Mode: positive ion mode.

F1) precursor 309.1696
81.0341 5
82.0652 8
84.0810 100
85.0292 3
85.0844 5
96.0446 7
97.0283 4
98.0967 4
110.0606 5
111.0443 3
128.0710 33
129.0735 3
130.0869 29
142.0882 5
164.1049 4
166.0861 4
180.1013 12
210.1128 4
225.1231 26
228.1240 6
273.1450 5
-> [M+H]+ of C12H24N2O7, probably fructosyl-lysine, NC(CCCCNCC(=O)C(O)C(O)C(O)CO)C(=O)O. Retention time: 0.2 min.
Chance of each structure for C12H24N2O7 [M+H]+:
- fructosyl-lysine, NC(CCCCNCC(=O)C(O)C(O)C(O)CO)C(=O)O (78%)
- none of these (22%)
Fragment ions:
- m/z 81.0341 C5H5O+
- m/z 82.0652 C5H8N+
- m/z 84.0810 C5H10N+
- m/z 96.0446 C5H6NO+
- m/z 97.0283 C5H5O2+
- m/z 98.0967 C6H12N+
- m/z 110.0606 C6H8NO+
- m/z 128.0710 C6H10NO2+
- m/z 130.0869 C6H12NO2+
- m/z 166.0861 C9H12NO2+
- m/z 180.1013 C10H14NO2+
- m/z 225.1231 C11H17N2O3+ (CH8O4 lost)
- m/z 228.1240 C11H18NO4+ (CH7NO3 lost)
- m/z 273.1450 C12H21N2O5+ (2 H2O lost)

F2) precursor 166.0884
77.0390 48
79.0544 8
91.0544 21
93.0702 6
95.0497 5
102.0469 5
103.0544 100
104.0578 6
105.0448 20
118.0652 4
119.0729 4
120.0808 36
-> Tentatively Phenylalanine, NC(Cc1ccccc1)C(=O)O (C9H11NO2, [M+H]+). Retention time: 1.0 min.
Chance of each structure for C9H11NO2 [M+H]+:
- Phenylalanine, NC(Cc1ccccc1)C(=O)O (67%)
- none of these (33%)
Fragment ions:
- m/z 77.0390 C6H5+ (C3H7NO2 lost)
- m/z 79.0544 C6H7+ (C3H5NO2 lost)
- m/z 91.0544 C7H7+ (C2H5NO2 lost)
- m/z 93.0702 C7H9+ (C2H3NO2 lost)
- m/z 95.0497 C6H7O+ (C3H5NO lost)
- m/z 103.0544 C8H7+ (CH5NO2 lost)
- m/z 120.0808 C8H10N+ (CH2O2 lost)

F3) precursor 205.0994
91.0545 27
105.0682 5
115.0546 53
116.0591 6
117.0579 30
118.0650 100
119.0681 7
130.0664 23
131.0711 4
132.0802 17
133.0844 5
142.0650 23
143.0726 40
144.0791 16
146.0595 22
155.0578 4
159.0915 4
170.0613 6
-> Tentatively Tryptophan, NC(Cc1c[nH]c2ccccc12)C(=O)O (C11H12N2O2, [M+H]+). Retention time: 2.4 min.
Chance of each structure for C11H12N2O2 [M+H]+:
- Tryptophan, NC(Cc1c[nH]c2ccccc12)C(=O)O (51%)
- none of these (49%)
Fragment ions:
- m/z 91.0545 C7H7+
- m/z 105.0682 C8H9+
- m/z 115.0546 C9H7+ (C2H6N2O2 lost)
- m/z 118.0650 C8H8N+ (C3H5NO2 lost)
- m/z 130.0664 C9H8N+ (C2H5NO2 lost)
- m/z 132.0802 C9H10N+ (C2H3NO2 lost)
- m/z 142.0650 C10H8N+ (CH5NO2 lost)
- m/z 144.0791 C10H10N+ (CH3NO2 lost)
- m/z 146.0595 C9H8NO+ (C2H5NO lost)
- m/z 170.0613 C11H8NO+ (H2O + NH3 lost)

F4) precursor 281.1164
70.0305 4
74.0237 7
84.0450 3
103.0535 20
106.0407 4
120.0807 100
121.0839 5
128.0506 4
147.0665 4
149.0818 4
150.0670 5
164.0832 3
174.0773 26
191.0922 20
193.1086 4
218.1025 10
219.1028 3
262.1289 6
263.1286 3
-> Ion formula probably C13H17N2O5+. This scan alone may not settle the call. Retention time: 2.5 min.
Chance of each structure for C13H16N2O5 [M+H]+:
- beta-aspartyl-phenylalanine, NC(CC(=O)NC(Cc1ccccc1)C(=O)O)C(=O)O (34%)
- Asp-Phe, NC(CC(=O)O)C(=O)NC(Cc1ccccc1)C(=O)O (4%)
- none of these (62%)
Fragment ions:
- m/z 74.0237 C2H4NO2+
- m/z 103.0535 C8H7+
- m/z 120.0807 C8H10N+
- m/z 128.0506 C9H6N+
- m/z 147.0665 C6H11O4+
- m/z 149.0818 C6H13O4+
- m/z 174.0773 C7H12NO4+

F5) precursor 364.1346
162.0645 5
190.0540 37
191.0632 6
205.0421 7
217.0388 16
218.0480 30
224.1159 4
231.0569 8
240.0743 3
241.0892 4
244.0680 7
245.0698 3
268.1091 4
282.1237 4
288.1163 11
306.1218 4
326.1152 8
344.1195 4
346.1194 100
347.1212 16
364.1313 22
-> C17H19FN3O5+; most likely C17H18FN3O5 as [M+H]+. No structure assigned. Likely class: Quinolines and derivatives. Retention time: 3.3 min.
Fragment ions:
- m/z 162.0645 C8H8N3O+
- m/z 191.0632 C10H8FN2O+
- m/z 205.0421 C10H6FN2O2+
- m/z 288.1163 C15H15FN3O2+ (C2H4O3 lost)
- m/z 346.1194 C17H17FN3O4+ (H2O lost)
- m/z 364.1313 precursor

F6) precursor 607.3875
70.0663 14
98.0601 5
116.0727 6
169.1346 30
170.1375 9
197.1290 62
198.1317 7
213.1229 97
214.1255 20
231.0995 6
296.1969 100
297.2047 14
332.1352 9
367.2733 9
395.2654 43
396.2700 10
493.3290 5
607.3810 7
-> [M+H]+ of C30H50N6O7; a weak lead is CC(C)C(NC(=O)C1CCCN1)C(=O)NC(C(=O)NC(C(=O)N1CCCC1C(=O)N1CCCC1C(=O)O)C(C)C)C(C)C or something close to it. Likely class: Polypeptides. Retention time: 3.4 min.
Chance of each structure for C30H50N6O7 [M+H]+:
- CC(C)C(NC(=O)C1CCCN1)C(=O)NC(C(=O)NC(C(=O)N1CCCC1C(=O)N1CCCC1C(=O)O)C(C)C)C(C)C (64%)
- CC(C)C(N)C(=O)N1CCCC1C(=O)NC(C(=O)NC(C(=O)N1CCCC1C(=O)N1CCCC1C(=O)O)C(C)C)C(C)C (in silico) (4%)
- none of these (32%)
Fragment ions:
- m/z 70.0663 C4H8N+
- m/z 98.0601 C5H8NO+
- m/z 169.1346 C9H17N2O+
- m/z 197.1290 C10H17N2O2+
- m/z 213.1229 C10H17N2O3+
- m/z 296.1969 C15H26N3O3+
- m/z 607.3810 precursor

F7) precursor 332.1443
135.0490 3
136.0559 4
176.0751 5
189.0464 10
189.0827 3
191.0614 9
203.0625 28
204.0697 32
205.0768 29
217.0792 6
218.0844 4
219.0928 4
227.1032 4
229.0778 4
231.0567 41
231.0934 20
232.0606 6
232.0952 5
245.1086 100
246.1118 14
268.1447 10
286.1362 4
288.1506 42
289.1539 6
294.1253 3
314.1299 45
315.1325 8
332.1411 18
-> C17H19FN3O3+; most likely C17H18FN3O3 as [M+H]+. No structure assigned. Retention time: 3.4 min.
Fragment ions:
- m/z 136.0559 C8H7FN+
- m/z 189.0464 C10H6FN2O+
- m/z 191.0614 C10H8FN2O+
- m/z 217.0792 C12H10FN2O+
- m/z 231.0567 C12H8FN2O2+
- m/z 288.1506 C16H19FN3O+ (CO2 lost)
- m/z 314.1299 C17H17FN3O2+ (H2O lost)
- m/z 332.1411 precursor

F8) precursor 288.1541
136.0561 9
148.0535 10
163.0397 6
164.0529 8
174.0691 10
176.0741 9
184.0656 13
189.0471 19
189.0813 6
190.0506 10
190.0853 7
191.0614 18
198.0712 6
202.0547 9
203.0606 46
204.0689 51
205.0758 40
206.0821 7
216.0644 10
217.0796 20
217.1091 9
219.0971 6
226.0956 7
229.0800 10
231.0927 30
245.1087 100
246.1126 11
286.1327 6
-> Reads as metal adduct ion. Retention time: 3.4 min.

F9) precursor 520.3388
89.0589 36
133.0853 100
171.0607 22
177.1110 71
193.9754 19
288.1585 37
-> Tentatively undecaethylene glycol, OCCOCCOCCOCCOCCOCCOCCOCCOCCOCCOCCO (C22H46O12, [M+NH4]+). This scan alone may not settle the call. Retention time: 3.4 min.
Chance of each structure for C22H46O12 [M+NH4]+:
- undecaethylene glycol, OCCOCCOCCOCCOCCOCCOCCOCCOCCOCCOCCO (69%)
- none of these (31%)
Fragment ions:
- m/z 89.0589 C4H9O2+
- m/z 133.0853 C6H13O3+
- m/z 177.1110 C8H17O4+

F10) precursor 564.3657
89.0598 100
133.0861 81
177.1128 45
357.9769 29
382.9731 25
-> Tentatively dodecaethylene glycol, OCCOCCOCCOCCOCCOCCOCCOCCOCCOCCOCCOCCO (C24H50O13, [M+NH4]+). This scan alone may not settle the call. Retention time: 3.5 min.
Chance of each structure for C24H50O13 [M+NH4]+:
- dodecaethylene glycol, OCCOCCOCCOCCOCCOCCOCCOCCOCCOCCOCCOCCO (58%)
- none of these (42%)
Fragment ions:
- m/z 89.0598 C4H9O2+
- m/z 133.0861 C6H13O3+
- m/z 177.1128 C8H17O4+

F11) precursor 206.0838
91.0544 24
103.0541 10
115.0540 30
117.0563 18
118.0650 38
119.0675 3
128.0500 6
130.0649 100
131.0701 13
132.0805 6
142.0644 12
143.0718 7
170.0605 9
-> Tentatively Indolelactic acid, O=C(O)C(O)Cc1c[nH]c2ccccc12 (C11H11NO3, [M+H]+). Likely class: Indoles and derivatives. Retention time: 3.7 min.
Chance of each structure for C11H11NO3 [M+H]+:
- Indolelactic acid, O=C(O)C(O)Cc1c[nH]c2ccccc12 (65%)
- 2-hydroxy-3-(1H-indol-6-yl)propanoic acid, O=C(O)C(O)Cc1ccc2cc[nH]c2c1 (10%)
- 2-hydroxy-3-(1H-indol-5-yl)propanoic acid, O=C(O)C(O)Cc1ccc2[nH]ccc2c1 (5%)
- none of these (20%)
Fragment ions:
- m/z 91.0544 C7H7+
- m/z 103.0541 C8H7+
- m/z 115.0540 C9H7+ (C2H5NO3 lost)
- m/z 117.0563 C5H9O3+ (C6H3N lost)
- m/z 118.0650 C8H8N+ (C3H4O3 lost)
- m/z 128.0500 C9H6N+ (C2H6O3 lost)
- m/z 130.0649 C9H8N+ (C2H4O3 lost)
- m/z 132.0805 C9H10N+ (C2H2O3 lost)
- m/z 142.0644 C10H8N+ (CH2O2 + H2O lost)
- m/z 170.0605 C11H8NO+ (2 H2O lost)

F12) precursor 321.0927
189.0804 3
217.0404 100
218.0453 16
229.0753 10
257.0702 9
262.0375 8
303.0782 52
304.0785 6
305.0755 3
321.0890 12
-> Reads as metal adduct ion. Retention time: 4.0 min.

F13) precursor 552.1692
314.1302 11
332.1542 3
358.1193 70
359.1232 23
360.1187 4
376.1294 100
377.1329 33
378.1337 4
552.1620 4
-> Ion formula probably C24H27FN3O11+. Retention time: 4.1 min.

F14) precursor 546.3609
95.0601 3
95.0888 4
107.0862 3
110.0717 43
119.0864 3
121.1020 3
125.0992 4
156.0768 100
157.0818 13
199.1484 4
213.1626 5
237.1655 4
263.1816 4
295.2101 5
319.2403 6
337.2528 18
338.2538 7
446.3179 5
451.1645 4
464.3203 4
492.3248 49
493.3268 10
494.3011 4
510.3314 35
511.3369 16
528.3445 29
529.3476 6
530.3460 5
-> [M+H]+ of C30H47N3O6; probably His-CA, CC(CCC(=O)NC(Cc1cnc[nH]1)C(=O)O)C1CCC2C3C(O)CC4CC(O)CCC4(C)C3CC(O)C12C or a near isomer. Likely class: Steroids and steroid derivatives. Retention time: 4.5 min.
Fragment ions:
- m/z 110.0717 C5H8N3+
- m/z 156.0768 C6H10N3O2+
- m/z 213.1626 C16H21+
- m/z 295.2101 C14H31O6+
- m/z 337.2528 C24H33O+
- m/z 492.3248 C30H42N3O3+ (3 H2O lost)
- m/z 510.3314 C30H44N3O4+ (2 H2O lost)
- m/z 528.3445 C30H46N3O5+ (H2O lost)

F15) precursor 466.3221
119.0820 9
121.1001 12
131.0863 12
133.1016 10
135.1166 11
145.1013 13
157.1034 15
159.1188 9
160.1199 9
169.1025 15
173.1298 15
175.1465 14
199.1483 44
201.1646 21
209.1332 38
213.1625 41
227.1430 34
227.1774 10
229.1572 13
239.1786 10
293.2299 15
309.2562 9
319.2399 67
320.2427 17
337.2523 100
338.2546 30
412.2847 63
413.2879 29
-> [M+H]+ of C26H43NO6, probably glycocholic acid, CC(CCC(=O)NCC(=O)O)C1CCC2C3C(O)CC4CC(O)CCC4(C)C3CC(O)C12C. This scan alone may not settle the call. Retention time: 5.0 min.
Chance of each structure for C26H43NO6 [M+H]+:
- glycocholic acid, CC(CCC(=O)NCC(=O)O)C1CCC2C3C(O)CC4CC(O)CCC4(C)C3CC(O)C12C (72%)
- none of these (28%)
Fragment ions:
- m/z 121.1001 C9H13+
- m/z 131.0863 C10H11+
- m/z 133.1016 C10H13+
- m/z 135.1166 C10H15+
- m/z 145.1013 C11H13+
- m/z 169.1025 C13H13+
- m/z 175.1465 C13H19+
- m/z 199.1483 C15H19+
- m/z 201.1646 C15H21+
- m/z 209.1332 C16H17+
- m/z 213.1625 C16H21+
- m/z 227.1430 C16H19O+
- m/z 227.1774 C17H23+
- m/z 229.1572 C16H21O+
- m/z 239.1786 C18H23+
- m/z 293.2299 C15H33O5+
- m/z 309.2562 C23H33+
- m/z 319.2399 C24H31+
- m/z 337.2523 C24H33O+
- m/z 412.2847 C26H38NO3+ (3 H2O lost)

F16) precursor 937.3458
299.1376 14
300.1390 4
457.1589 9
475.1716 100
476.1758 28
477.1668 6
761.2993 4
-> [M+H]+ of C45H52N4O18; a weak lead is Bilirubin diglucuronide, C=CC1=C(C)C(=Cc2[nH]c(Cc3[nH]c(C=C4NC(=O)C(C)=C4C=C)c(C)c3CCC(=O)OC3OC(C(=O)O)C(O)C(O)C3O)c(CCC(=O)OC3OC(C(=O)O)C(O)C(O)C3O)c2C)NC1=O or something close to it. Likely class: Tetrapyrroles and derivatives. Retention time: 5.0 min.
Chance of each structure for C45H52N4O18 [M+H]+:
- Bilirubin diglucuronide, C=CC1=C(C)C(=Cc2[nH]c(Cc3[nH]c(C=C4NC(=O)C(C)=C4C=C)c(C)c3CCC(=O)OC3OC(C(=O)O)C(O)C(O)C3O)c(CCC(=O)OC3OC(C(=O)O)C(O)C(O)C3O)c2C)NC1=O (32%)
- none of these (68%)

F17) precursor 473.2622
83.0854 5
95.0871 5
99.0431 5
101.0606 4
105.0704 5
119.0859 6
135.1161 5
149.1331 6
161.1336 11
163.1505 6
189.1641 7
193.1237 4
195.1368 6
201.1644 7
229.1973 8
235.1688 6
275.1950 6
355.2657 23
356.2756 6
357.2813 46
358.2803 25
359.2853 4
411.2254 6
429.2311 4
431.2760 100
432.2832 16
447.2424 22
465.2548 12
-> Ion formula probably C24H41O7S+. This scan alone may not settle the call. Some main peaks are unassigned, so the spectrum may be mixed. Retention time: 5.4 min.

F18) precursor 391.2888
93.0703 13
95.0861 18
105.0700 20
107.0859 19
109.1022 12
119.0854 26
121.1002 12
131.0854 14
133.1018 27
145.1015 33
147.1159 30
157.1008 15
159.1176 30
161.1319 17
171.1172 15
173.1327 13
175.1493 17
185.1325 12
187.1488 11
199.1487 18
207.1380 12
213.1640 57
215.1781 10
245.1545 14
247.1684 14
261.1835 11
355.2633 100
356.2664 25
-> Ion formula probably C24H39O4+. This scan alone may not settle the call. Retention time: 5.5 min.
Chance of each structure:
- CC(CCC(=O)O)C1CCC2C3CC(=O)C4CC(O)CCC4(C)C3CCC12C as [M+H]+ (13%)
- 3beta,7beta-Dihydroxychol-5-en-24-oic Acid, CC(CCC(=O)O)C1CCC2C3C(O)C=C4CC(O)CCC4(C)C3CCC12C as [M+H]+ (5%)
- Muricholic acid, CC(CCC(=O)O)C1CCC2C3C(O)C(O)C4CC(O)CCC4(C)C3CCC12C as [M+H-H2O]+ (3%)
- 12alpha-hydroxy-3-oxo-5beta-cholan-24-oate, CC(CCC(=O)O)C1CCC2C3CCC4CC(=O)CCC4(C)C3CC(O)C12C as [M+H]+ (3%)
- none of these (76%)
Fragment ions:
- m/z 93.0703 C7H9+
- m/z 95.0861 C7H11+
- m/z 105.0700 C8H9+
- m/z 107.0859 C8H11+
- m/z 109.1022 C8H13+
- m/z 119.0854 C9H11+
- m/z 121.1002 C9H13+
- m/z 131.0854 C10H11+
- m/z 133.1018 C10H13+
- m/z 145.1015 C11H13+
- m/z 147.1159 C11H15+
- m/z 157.1008 C12H13+
- m/z 159.1176 C12H15+
- m/z 161.1319 C12H17+
- m/z 171.1172 C13H15+
- m/z 173.1327 C13H17+
- m/z 175.1493 C13H19+
- m/z 185.1325 C14H17+
- m/z 187.1488 C14H19+
- m/z 199.1487 C15H19+
- m/z 207.1380 C13H19O2+
- m/z 213.1640 C16H21+
- m/z 215.1781 C16H23+
- m/z 245.1545 C16H21O2+
- m/z 247.1684 C16H23O2+
- m/z 261.1835 C17H25O2+
- m/z 355.2633 C24H35O2+ (2 H2O lost)

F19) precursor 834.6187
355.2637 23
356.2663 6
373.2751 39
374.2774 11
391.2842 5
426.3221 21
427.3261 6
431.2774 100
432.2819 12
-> Ion formula probably C48H84NO10+. Another ion of the same compound would help confirm this. Retention time: 5.5 min.
Fragment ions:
- m/z 355.2637 C24H35O2+
- m/z 373.2751 C24H37O3+
- m/z 391.2842 C24H39O4+
- m/z 426.3221 C24H44NO5+

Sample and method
Species: Homo sapiens
Instrument: maXis
Study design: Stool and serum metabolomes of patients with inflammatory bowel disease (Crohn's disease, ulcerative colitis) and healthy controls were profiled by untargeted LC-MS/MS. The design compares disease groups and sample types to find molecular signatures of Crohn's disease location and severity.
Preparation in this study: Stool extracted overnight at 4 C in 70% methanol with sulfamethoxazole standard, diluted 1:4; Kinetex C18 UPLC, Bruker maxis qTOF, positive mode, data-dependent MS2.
Clinical group: Crohn's disease
Material: feces
Title: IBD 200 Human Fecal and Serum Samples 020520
